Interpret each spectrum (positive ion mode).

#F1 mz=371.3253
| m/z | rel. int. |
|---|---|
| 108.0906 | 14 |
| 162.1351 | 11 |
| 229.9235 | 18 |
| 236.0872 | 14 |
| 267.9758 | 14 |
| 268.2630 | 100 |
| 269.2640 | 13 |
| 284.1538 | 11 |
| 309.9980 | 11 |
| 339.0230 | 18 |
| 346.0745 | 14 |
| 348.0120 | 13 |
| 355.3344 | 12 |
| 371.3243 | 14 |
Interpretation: Tentative composition C21H43N2O3+. A better scan would help confirm this. Much of the strong signal is not assigned to this ion. Retention time: 8.0 min.

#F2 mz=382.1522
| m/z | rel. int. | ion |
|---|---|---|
| 134.0469 | 9 | C5H4N5+ |
| 152.0696 | 7 | C8H10NO2+ |
| 182.0493 | 100 |  |
| 183.0518 | 9 |  |
| 184.0395 | 8 |  |
| 194.0478 | 37 |  |
| 250.1107 | 58 |  |
| 251.1126 | 17 |  |
| 252.1054 | 9 | C13H18NO2S+ |
| 295.1927 | 7 |  |
| 313.2063 | 8 |  |
| 329.0027 | 6 |  |
| 351.0179 | 11 |  |
| 382.1539 | 87 | C16H24N5O4S+ precursor |
Interpretation: Tentative composition C16H24N5O4S+. A better scan would help confirm this. Confidence 0.71. Retention time: 6.0 min.
Possible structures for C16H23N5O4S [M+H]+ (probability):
  28% CSc1nc(NCC=C(C)C)c2ncn(C3OC(CO)C(O)C3O)c2n1
  7% C=C(C)CCNc1nc(SC)nc2c1ncn2C1OC(CO)C(O)C1O
  65% other

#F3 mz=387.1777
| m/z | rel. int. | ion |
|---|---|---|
| 99.0430 | 4 |  |
| 103.0541 | 7 | C8H7+ |
| 105.0696 | 100 | C8H9+ |
| 106.0716 | 8 |  |
| 121.0642 | 22 | C8H9O+ |
| 123.0818 | 4 |  |
| 129.0530 | 9 | C6H9O3+ |
| 147.0654 | 11 | C6H11O4+ |
| 233.0800 | 4 |  |
| 263.0952 | 5 |  |
| 267.1230 | 8 | C14H19O5+ |
| 308.1985 | 6 |  |
| 369.1683 | 5 | C22H25O5+ (loss of H2O) |
| 387.1780 | 13 | C22H27O6+ precursor |
Interpretation: Tentative composition C22H27O6+. A better scan would help confirm this. Confidence 0.71. Retention time: 7.2 min.
Possible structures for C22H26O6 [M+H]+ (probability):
  24% Cc1ccc(C2OC3COC(c4ccc(C)cc4)OC3C(C(O)CO)O2)cc1
  8% Cc1ccc(C2OC3COC(c4ccccc4C)OC3C(C(O)CO)O2)cc1
  5% Cc1cccc(C2OC3COC(c4cccc(C)c4)OC3C(C(O)CO)O2)c1
  4% Cc1ccccc1C1OC2COC(c3ccccc3C)OC2C(C(O)CO)O1
  59% other

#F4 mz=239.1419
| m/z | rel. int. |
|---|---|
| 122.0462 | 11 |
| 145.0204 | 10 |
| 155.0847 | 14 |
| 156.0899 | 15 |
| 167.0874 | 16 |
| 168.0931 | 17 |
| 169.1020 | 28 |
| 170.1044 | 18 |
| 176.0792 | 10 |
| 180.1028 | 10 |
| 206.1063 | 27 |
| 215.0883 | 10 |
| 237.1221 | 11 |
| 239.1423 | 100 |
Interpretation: Composition C17H19O+; not identified further. A better scan would help confirm this. Retention time: 9.4 min.

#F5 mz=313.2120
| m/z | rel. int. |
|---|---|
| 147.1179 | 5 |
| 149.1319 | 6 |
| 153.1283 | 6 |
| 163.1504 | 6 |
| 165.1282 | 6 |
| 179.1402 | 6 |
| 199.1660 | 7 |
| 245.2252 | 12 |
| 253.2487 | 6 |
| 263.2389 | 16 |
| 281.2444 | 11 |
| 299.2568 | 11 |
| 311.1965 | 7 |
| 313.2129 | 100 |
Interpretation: Not annotated. Retention time: 9.9 min.

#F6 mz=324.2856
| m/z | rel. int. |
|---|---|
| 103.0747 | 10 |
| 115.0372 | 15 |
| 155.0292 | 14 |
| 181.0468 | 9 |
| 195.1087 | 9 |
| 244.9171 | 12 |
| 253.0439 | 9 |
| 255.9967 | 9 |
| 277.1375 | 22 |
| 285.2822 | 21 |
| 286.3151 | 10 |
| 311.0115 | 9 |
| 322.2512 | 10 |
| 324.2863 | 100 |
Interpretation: Tentative composition C18H39NNaO2+. This ion alone may not settle the call. Retention time: 8.1 min.

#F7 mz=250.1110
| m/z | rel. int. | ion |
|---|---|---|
| 107.0379 | 6 |  |
| 109.1089 | 5 |  |
| 134.0458 | 28 | C5H4N5+ |
| 135.0504 | 9 |  |
| 140.0342 | 5 |  |
| 149.9989 | 11 |  |
| 158.0433 | 5 |  |
| 165.0228 | 15 | C6H5N4S+ (loss of C5H11N) |
| 175.0770 | 7 |  |
| 182.0486 | 100 | C6H8N5S+ (loss of C5H8) |
| 186.9479 | 9 |  |
| 194.0490 | 13 | C7H8N5S+ (loss of C4H8) |
| 216.0963 | 6 |  |
| 250.1120 | 76 | C11H16N5S+ precursor |
Interpretation: Ion C11H16N5S+, likely [M+H]+ of C11H15N5S; structure open. Likely class: Imidazopyrimidines. A better scan would help confirm this. Confidence 0.88. Retention time: 5.7 min.
Possible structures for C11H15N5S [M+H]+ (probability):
  28% N-(3-methylbut-2-enyl)-2-methylsulfanyl-7H-purin-6-amine, CSc1nc(NCC=C(C)C)c2[nH]cnc2n1
  72% other

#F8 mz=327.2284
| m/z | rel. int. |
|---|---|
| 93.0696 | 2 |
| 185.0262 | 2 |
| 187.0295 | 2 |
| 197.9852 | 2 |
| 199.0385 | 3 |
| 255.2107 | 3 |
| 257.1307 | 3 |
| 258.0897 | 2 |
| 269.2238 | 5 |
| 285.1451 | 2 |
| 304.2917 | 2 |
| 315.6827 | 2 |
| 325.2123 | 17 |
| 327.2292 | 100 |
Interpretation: Tentative composition C20H32NaO2+. This ion alone may not settle the call. Retention time: 9.8 min.

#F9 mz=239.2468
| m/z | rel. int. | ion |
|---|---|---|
| 101.1074 | 10 | C5H13N2+ |
| 129.0543 | 2 |  |
| 130.1600 | 4 | C8H20N+ |
| 130.9217 | 2 |  |
| 133.0963 | 2 |  |
| 157.1683 | 65 | C9H21N2+ (loss of C6H10) |
| 158.0233 | 2 |  |
| 158.1711 | 4 |  |
| 180.0413 | 3 |  |
| 182.0175 | 2 |  |
| 207.0248 | 2 |  |
| 207.1737 | 2 |  |
| 237.1426 | 7 |  |
| 239.2468 | 100 | C15H31N2+ precursor |
Interpretation: Ion C15H31N2+, likely [M+H]+ of C15H30N2; structure open. Likely class: Organonitrogen compounds. A better scan would help confirm this. Confidence 0.78. Retention time: 6.2 min.
Possible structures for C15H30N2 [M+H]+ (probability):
  15% CCCCN(C=NC1CCCCC1)CCCC (in silico)
  85% other

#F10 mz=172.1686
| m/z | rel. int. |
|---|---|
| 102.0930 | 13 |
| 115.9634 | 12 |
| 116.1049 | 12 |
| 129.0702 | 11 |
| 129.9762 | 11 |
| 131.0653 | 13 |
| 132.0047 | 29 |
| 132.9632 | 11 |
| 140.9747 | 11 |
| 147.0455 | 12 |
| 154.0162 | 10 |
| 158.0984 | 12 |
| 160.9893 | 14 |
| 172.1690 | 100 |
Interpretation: Mass differences fit C4H8 to 116.1049. Retention time: 7.1 min.

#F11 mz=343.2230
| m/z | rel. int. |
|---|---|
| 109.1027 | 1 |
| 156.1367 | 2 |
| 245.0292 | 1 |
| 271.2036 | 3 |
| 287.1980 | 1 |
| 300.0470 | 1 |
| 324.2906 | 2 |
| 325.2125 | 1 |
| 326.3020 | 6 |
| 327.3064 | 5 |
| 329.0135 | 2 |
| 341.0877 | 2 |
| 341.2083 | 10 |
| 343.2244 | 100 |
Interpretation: Tentative composition C20H32NaO3+. This ion alone may not settle the call. Retention time: 9.0 min.

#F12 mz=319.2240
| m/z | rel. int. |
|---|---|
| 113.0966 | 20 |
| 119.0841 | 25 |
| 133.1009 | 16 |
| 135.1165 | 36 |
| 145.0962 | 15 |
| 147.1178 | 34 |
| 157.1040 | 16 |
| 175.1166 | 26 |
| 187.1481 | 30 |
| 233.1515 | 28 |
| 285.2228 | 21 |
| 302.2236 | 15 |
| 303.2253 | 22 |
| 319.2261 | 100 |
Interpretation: Tentative composition C20H31O3+. A better scan would help confirm this. Retention time: 9.2 min.

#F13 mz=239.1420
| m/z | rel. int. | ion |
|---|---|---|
| 154.0775 | 7 |  |
| 155.0846 | 20 | C12H11+ (loss of C5H8O) |
| 156.0935 | 11 |  |
| 157.1007 | 9 | C12H13+ (loss of C5H6O) |
| 168.0906 | 8 |  |
| 169.1014 | 33 | C13H13+ (loss of C4H6O) |
| 180.0948 | 7 |  |
| 183.0801 | 12 | C13H11O+ (loss of C4H8) |
| 183.1147 | 20 | C14H15+ (loss of C3H4O) |
| 197.1338 | 11 | C15H17+ (loss of C2H2O) |
| 206.1095 | 18 |  |
| 221.1331 | 8 | C17H17+ (loss of H2O) |
| 222.1364 | 9 |  |
| 239.1429 | 100 | C17H19O+ precursor |
Interpretation: Tentative composition C17H19O+. A better scan would help confirm this. Confidence 0.88. Retention time: 9.4 min.

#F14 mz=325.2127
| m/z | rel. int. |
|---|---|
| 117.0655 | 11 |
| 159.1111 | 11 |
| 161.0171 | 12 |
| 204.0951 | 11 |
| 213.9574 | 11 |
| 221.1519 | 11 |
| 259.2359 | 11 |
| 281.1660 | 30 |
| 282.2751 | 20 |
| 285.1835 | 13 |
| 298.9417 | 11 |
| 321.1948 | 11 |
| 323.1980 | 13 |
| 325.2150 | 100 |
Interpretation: Tentative composition C20H30NaO2+. This ion alone may not settle the call. Retention time: 9.2 min.

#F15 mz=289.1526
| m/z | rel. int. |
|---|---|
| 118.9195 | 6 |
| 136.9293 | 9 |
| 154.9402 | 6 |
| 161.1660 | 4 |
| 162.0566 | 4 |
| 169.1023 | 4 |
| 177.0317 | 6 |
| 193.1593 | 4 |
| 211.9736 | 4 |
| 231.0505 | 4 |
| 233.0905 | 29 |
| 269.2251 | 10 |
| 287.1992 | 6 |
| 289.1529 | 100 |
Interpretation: Tentative composition C12H27NaO4P+. A better scan would help confirm this. Retention time: 8.9 min.

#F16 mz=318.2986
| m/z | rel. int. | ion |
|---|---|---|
| 102.0909 | 5 | C5H12NO+ |
| 129.1448 | 3 |  |
| 157.0791 | 3 |  |
| 166.9832 | 3 |  |
| 175.1061 | 3 |  |
| 188.0817 | 3 |  |
| 196.1972 | 3 |  |
| 212.2357 | 3 | C14H30N+ |
| 217.1157 | 3 |  |
| 245.1438 | 3 |  |
| 256.2624 | 33 | C16H34NO+ (loss of C2H6O2) |
| 257.2690 | 4 |  |
| 258.1123 | 3 |  |
| 318.2995 | 100 | C18H40NO3+ precursor |
Interpretation: Tentative composition C18H40NO3+. A better scan would help confirm this. Confidence 0.83. Retention time: 7.1 min.

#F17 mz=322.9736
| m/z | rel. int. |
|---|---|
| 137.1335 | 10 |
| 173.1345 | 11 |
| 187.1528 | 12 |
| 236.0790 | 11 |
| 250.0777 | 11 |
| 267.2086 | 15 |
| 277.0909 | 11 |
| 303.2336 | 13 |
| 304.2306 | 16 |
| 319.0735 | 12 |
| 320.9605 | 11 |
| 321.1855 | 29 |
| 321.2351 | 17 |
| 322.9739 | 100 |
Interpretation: Tentative composition C14H8N2NaS3+. This ion alone may not settle the call. Much of the strong signal is not assigned to this ion. Retention time: 9.8 min.

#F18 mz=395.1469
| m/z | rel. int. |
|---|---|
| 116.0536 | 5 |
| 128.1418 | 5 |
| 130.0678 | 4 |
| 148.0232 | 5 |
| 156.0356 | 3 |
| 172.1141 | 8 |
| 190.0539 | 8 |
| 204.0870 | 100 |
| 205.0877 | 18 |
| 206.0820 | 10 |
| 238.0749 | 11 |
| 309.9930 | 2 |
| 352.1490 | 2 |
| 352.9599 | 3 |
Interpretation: Small ions: 128.1418 C8H18N+. Formula candidates: C19H27N2O3S2+, score 0.08. Retention time: 8.6 min.

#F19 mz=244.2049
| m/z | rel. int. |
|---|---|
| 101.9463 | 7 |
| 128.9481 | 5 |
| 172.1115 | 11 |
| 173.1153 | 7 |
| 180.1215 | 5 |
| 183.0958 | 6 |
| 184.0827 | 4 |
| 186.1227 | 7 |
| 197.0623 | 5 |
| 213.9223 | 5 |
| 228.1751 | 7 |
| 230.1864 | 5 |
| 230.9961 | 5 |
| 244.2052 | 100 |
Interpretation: Tentative composition C17H26N+. A better scan would help confirm this. Retention time: 5.8 min.

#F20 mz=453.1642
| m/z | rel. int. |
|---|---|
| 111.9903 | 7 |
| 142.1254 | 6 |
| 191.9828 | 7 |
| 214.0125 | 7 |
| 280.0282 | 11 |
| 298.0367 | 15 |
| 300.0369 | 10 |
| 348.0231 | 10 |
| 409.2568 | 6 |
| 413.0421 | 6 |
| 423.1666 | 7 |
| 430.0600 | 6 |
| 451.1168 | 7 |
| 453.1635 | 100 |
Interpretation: Tentative composition C22H31KNaO6+. This ion alone may not settle the call. Retention time: 8.0 min.

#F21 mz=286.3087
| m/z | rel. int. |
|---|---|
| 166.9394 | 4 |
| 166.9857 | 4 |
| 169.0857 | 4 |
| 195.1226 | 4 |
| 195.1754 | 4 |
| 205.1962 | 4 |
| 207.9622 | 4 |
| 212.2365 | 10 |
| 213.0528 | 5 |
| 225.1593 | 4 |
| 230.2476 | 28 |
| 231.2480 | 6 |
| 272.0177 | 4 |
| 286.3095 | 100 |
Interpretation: Tentative composition C18H40NO+. A better scan would help confirm this. Retention time: 8.1 min.

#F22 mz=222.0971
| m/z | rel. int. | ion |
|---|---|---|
| 116.0525 | 42 | C5H10NS+ |
| 131.0015 | 9 |  |
| 154.0656 | 8 |  |
| 158.0809 | 8 |  |
| 167.0732 | 8 |  |
| 172.1149 | 100 | C9H18NS+ (loss of H2OS) |
| 174.1082 | 11 |  |
| 191.0987 | 7 |  |
| 198.1369 | 8 |  |
| 198.7983 | 9 |  |
| 204.0874 | 12 | C9H18NS2+ (loss of H2O) |
| 217.8671 | 8 |  |
| 218.0639 | 8 |  |
| 222.0984 | 54 | C9H20NOS2+ precursor |
Interpretation: Tentative composition C9H20NOS2+. A better scan would help confirm this. Confidence 0.69. Retention time: 8.9 min.
Possible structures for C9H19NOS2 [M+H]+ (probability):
  34% hydroxy N,N-dibutylcarbamodithioate, CCCCN(CCCC)C(=S)SO
  66% other

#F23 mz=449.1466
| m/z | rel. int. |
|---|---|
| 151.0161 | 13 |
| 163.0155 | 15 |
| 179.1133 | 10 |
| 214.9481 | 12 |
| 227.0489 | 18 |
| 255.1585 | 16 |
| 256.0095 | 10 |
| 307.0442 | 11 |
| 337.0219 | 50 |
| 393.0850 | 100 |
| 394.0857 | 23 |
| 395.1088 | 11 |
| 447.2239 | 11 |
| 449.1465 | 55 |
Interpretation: Mass differences fit 3 H2O to 395.1088, C4H8 to 393.0850. Retention time: 7.1 min.

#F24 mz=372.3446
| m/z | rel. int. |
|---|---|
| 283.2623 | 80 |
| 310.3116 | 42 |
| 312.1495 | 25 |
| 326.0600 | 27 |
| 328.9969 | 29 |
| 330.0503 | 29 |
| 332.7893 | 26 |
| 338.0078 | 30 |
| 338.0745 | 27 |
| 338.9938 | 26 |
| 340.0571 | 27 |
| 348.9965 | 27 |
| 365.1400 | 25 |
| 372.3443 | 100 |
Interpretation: Tentative composition C22H46NO3+. A better scan would help confirm this. Retention time: 9.9 min.

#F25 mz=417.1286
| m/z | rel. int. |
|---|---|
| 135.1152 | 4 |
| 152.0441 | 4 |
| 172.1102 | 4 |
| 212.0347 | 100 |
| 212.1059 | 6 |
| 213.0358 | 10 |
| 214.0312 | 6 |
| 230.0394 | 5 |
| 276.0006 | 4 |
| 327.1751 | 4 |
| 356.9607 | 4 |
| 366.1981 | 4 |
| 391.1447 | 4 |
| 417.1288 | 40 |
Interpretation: Formula candidates: C15H21N4O10+, score 0.09. Retention time: 8.6 min.

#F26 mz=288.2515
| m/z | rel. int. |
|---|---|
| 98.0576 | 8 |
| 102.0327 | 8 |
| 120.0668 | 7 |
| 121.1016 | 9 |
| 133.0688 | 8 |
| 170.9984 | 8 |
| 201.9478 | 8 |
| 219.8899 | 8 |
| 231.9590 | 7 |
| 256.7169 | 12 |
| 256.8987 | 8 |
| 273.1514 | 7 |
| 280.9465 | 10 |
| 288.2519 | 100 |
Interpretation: Tentative composition C16H34NO3+. A better scan would help confirm this. Retention time: 7.1 min.

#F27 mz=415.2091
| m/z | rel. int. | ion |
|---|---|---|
| 117.0697 | 11 | C9H9+ |
| 119.0857 | 100 | C9H11+ |
| 120.0871 | 11 |  |
| 133.0628 | 11 |  |
| 135.0793 | 35 |  |
| 136.0816 | 10 |  |
| 144.0776 | 6 |  |
| 147.0659 | 9 | C6H11O4+ |
| 167.1221 | 5 |  |
| 357.2032 | 5 |  |
| 369.1823 | 6 |  |
| 412.0276 | 5 |  |
| 413.2627 | 15 |  |
| 415.2108 | 14 | C22H32NaO6+ precursor |
Interpretation: Ion C22H32NaO6+, likely [M+Na]+ of C22H32O6; structure open. Confidence 0.82. Retention time: 8.0 min.

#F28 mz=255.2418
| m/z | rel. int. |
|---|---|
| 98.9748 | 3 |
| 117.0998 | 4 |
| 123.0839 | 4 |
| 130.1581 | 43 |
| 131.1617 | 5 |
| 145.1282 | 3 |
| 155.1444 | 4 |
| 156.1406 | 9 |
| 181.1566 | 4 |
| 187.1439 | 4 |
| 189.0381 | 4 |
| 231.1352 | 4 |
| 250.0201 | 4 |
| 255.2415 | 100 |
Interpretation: Small ions: 155.1444 C10H19O+, 130.1581 C8H20N+. Retention time: 9.1 min.

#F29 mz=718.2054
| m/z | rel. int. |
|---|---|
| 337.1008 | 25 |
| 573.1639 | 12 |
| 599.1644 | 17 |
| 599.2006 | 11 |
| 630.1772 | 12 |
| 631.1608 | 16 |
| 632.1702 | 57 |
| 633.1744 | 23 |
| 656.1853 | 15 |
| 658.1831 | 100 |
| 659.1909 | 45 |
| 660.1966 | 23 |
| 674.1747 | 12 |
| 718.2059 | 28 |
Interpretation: Mass differences fit C2H4O2 to 658.1831. Formula candidates: C33H36NO17+, score 0.29. Retention time: 8.4 min.

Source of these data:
Species: Actinomyces meyeri
Acquired on: maXis
Material: biofilm extract
Data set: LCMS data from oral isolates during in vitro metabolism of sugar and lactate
Tags: oral bacteria
